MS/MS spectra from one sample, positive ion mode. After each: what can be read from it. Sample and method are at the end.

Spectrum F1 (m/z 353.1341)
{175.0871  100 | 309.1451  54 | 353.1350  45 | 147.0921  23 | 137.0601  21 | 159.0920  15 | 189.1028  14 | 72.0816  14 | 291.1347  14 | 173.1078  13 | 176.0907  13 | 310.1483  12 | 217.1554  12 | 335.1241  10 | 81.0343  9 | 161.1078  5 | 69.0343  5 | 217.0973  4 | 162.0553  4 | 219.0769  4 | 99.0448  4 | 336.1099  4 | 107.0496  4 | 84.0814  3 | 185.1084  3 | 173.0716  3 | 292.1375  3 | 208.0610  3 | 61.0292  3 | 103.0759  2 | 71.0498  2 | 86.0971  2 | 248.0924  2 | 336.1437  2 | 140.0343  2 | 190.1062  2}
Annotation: [M+H]+ of C16H20N2O7, probably Cc1cc2nc(C(=O)O)c(=O)n(CC(O)C(O)C(O)CO)c2cc1C. Eluted at 7.9 min.
Chance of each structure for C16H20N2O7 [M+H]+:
Cc1cc2nc(C(=O)O)c(=O)n(CC(O)C(O)C(O)CO)c2cc1C 71%
something else 29%

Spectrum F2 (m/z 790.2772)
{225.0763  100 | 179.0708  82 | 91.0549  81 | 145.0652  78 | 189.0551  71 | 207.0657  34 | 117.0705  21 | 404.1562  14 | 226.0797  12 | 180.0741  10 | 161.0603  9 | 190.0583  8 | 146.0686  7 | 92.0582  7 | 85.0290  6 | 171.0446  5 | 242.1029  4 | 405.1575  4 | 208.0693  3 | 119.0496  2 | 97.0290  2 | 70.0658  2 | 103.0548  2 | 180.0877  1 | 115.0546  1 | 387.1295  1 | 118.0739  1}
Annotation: Ion C34H48NO20+, likely [2M+NH4]+ of C17H22O10; structure open. This ion alone may not settle the call. Eluted at 7.9 min.

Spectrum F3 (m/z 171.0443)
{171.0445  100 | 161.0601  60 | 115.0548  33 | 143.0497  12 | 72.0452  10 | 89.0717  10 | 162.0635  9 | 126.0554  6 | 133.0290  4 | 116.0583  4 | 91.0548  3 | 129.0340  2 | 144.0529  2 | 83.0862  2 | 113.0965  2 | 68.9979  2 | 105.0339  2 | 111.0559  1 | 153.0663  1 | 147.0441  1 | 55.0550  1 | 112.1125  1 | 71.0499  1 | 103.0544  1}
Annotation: Ion formula C11H7O2+; adduct and structure open. Eluted at 7.9 min.

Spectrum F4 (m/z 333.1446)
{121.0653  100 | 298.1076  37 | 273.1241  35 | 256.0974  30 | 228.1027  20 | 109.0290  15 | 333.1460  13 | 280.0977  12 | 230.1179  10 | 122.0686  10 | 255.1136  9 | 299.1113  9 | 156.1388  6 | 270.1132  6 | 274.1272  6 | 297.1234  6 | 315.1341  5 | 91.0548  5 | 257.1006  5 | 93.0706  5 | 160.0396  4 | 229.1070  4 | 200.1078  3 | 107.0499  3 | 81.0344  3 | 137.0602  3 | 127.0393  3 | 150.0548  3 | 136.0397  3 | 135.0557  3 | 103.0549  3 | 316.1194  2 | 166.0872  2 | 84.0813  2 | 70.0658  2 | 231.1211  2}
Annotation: Ion formula probably C17H21N2O5+. Eluted at 7.9 min.

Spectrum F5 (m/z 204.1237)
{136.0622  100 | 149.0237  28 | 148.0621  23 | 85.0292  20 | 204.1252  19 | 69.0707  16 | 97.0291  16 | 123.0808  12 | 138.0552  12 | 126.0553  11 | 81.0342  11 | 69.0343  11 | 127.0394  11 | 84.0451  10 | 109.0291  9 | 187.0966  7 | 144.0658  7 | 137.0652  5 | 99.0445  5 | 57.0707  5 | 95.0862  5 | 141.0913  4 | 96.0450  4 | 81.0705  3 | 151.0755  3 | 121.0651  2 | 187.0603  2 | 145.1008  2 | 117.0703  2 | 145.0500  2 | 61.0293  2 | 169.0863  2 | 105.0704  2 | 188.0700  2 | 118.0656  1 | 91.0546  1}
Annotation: Ion formula probably C9H18NO4+. The call may need more than this one scan. Eluted at 7.9 min.

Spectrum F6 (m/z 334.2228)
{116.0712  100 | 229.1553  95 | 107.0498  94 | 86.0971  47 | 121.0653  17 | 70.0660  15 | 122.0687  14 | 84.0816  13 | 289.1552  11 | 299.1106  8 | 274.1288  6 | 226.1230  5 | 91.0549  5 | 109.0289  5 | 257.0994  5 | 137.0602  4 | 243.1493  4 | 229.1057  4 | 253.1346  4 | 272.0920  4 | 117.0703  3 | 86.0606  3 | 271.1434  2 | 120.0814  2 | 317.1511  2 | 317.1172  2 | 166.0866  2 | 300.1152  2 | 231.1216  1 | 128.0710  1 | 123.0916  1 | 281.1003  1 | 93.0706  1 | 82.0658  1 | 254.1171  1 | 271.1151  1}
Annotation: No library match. Formula: undetermined. Low-mass fragments fit 121.0653 C8H9O+, 116.0712 C5H10NO2+, 107.0498 C7H7O+, 91.0549 C7H7+, 86.0971 C5H12N+, 84.0816 C5H10N+, 70.0660 C4H8N+. Possible markers: 86.0971 (leucine or isoleucine immonium). Eluted at 7.8 min.

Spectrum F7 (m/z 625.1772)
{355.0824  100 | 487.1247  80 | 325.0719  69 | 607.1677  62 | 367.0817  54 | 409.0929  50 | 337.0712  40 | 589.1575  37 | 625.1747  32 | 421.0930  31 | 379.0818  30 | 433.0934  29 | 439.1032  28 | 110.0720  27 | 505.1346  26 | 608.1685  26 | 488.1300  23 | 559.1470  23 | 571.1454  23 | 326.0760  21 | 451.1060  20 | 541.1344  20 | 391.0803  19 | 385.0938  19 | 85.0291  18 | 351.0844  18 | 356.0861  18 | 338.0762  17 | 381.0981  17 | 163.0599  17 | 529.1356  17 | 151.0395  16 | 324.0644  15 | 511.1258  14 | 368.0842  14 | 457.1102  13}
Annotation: Ion formula C28H33O16+; adduct and structure open. Eluted at 7.9 min.

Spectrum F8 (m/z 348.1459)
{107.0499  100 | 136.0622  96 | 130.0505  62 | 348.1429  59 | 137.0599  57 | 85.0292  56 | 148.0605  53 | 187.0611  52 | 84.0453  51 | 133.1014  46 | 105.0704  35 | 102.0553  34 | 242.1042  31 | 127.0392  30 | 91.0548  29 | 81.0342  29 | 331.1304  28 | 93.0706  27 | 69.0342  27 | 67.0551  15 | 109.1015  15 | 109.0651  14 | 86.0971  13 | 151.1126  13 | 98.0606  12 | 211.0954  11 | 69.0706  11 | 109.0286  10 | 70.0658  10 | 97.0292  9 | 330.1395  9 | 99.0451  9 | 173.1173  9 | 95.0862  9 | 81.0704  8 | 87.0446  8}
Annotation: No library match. Formula: undetermined. Low-mass fragments fit 136.0622 C5H6N5+, 130.0505 C5H8NO3+, 127.0392 C6H7O3+, 107.0499 C7H7O+, 105.0704 C8H9+, 102.0553 C4H8NO2+, 85.0292 C4H5O2+, 84.0453 C4H6NO+. Possible markers: 136.0622 (protonated adenine), 84.0453 (glutamate or glutamine fragment). Eluted at 7.8 min.

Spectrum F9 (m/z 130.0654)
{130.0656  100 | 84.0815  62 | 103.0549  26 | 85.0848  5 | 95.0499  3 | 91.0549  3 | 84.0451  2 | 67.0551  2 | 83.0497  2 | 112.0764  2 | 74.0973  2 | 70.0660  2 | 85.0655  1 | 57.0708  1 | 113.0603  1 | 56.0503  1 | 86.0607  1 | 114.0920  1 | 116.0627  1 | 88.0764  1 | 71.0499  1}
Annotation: Ion formula probably C9H8N+. The call may need more than this one scan. Eluted at 7.9 min.

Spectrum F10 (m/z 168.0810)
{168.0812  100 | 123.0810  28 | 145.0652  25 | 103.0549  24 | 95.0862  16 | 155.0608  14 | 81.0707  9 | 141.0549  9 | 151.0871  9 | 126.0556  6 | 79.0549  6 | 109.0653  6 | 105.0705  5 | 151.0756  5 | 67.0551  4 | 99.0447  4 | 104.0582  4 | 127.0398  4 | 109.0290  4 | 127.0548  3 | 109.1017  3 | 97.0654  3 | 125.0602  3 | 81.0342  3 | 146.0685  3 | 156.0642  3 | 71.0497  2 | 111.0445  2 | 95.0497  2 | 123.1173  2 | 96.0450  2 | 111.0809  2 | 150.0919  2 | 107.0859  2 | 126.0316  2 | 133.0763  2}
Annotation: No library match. Formula: undetermined. Low-mass fragments fit 127.0548 C10H7+, 105.0705 C8H9+, 103.0549 C8H7+, 79.0549 C6H7+. Eluted at 7.9 min.

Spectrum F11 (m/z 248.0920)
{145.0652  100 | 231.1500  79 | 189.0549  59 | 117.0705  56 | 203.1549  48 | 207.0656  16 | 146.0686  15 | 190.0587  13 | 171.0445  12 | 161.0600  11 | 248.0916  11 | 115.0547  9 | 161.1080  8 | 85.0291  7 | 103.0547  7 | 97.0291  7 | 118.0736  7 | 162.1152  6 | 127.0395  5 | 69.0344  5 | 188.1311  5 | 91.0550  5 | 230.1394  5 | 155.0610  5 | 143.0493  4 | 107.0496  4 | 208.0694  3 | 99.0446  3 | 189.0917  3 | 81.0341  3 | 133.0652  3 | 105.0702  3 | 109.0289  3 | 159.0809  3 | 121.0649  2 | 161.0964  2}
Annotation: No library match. Formula: undetermined. Low-mass fragments fit 145.0652 C10H9O+, 127.0395 C6H7O3+, 117.0705 C9H9+, 115.0547 C9H7+, 103.0547 C8H7+, 97.0291 C5H5O2+, 85.0291 C4H5O2+. Eluted at 7.9 min.

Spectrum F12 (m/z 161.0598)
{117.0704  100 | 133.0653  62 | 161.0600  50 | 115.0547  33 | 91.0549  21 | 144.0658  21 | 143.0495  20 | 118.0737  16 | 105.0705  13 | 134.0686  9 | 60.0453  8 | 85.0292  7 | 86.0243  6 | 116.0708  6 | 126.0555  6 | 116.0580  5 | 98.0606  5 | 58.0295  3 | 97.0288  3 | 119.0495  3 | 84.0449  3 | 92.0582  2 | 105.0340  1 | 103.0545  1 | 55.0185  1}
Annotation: Ion C10H9O2+, likely [M+H]+ of C10H8O2; structure open. Eluted at 7.9 min.

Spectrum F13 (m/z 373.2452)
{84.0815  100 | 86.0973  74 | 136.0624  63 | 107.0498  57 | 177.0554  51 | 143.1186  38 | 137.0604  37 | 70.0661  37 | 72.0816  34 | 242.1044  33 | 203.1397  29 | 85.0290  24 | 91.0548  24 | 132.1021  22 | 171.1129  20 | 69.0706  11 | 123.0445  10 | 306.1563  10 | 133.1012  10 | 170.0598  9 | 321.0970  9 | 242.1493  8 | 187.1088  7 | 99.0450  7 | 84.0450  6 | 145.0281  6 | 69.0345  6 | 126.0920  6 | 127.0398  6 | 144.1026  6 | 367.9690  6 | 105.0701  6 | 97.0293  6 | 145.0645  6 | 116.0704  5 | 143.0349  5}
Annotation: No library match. Formula: undetermined. Low-mass fragments fit 143.1186 C7H15N2O+, 137.0604 C8H9O2+, 136.0624 C5H6N5+, 107.0498 C7H7O+, 86.0973 C5H12N+, 85.0290 C4H5O2+, 84.0815 C5H10N+, 72.0816 C4H10N+. Possible markers: 136.0624 (protonated adenine), 86.0973 (leucine or isoleucine immonium), 84.0815 (lysine or pipecolate immonium). Eluted at 7.8 min.

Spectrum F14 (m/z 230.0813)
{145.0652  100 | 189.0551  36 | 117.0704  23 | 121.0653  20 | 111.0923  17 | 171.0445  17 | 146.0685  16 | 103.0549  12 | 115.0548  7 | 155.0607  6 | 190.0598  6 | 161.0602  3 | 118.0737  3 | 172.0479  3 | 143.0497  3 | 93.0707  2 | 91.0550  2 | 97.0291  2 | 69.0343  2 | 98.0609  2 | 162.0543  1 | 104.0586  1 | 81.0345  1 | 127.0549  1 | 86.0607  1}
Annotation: Ion formula probably C13H12NO3+. This ion alone may not settle the call. Eluted at 7.9 min.

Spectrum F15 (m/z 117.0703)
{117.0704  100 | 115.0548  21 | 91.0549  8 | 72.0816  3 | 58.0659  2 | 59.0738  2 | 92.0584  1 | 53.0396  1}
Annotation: Ion formula C9H9+; adduct and structure open. Eluted at 7.9 min.

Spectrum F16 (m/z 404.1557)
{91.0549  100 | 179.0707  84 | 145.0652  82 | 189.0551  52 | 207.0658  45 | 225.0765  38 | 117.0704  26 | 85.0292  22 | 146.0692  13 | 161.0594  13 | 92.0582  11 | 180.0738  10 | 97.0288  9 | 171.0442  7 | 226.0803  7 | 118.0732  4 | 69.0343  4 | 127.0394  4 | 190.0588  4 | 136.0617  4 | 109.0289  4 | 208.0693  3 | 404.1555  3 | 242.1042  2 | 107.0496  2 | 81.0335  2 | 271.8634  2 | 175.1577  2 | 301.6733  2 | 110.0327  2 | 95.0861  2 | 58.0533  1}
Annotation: Assigned ions: 179.0707 C10H11O3+, 91.0549 C7H7+. Ion formula probably C17H26NO10+. Eluted at 7.9 min.

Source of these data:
Source: Cyrtopodium glutiniferum
Mass spectrometer: Q Exactive Plus
Preparation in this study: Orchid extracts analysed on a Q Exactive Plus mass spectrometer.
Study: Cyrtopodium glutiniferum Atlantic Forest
